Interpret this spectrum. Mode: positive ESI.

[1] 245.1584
strong (>30%): 86.097 [C5H12N+] 114.066 [C4H8N3O+]
medium (5-30%): 84.081 [C5H10N+] 72.081 [C4H10N+] 132.102 [C6H14NO2+] 134.081 [C5H12NO3+] 128.107 [C7H14NO+] 70.065 [C4H8N+] 245.160 [C10H21N4O3+ precursor] 166.086 [C9H12NO2+ (loss of CH9N3O)]
ID: Likely formula C10H20N4O3 ([M+H]+, ion C10H21N4O3+). A better scan would help confirm this. (p = 0.71). It comes off at 1.1 min.

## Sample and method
Source: Mus musculus
MS platform: Q-Exactive
Preparation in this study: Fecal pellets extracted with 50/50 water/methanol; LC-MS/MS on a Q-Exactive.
This injection: treatment: intermittent hypoxia (IHH); cage: 2; extract: 50/50 water/methanol; latitude and longitude as deposited: 32.84 N, 117.26 W; dose: 8 weeks; material: feces; genotype: LDLR knockout; setting: In chamber; medium: high-fat diet; time: collection 1
Title: Mouse Fecal Metabolites
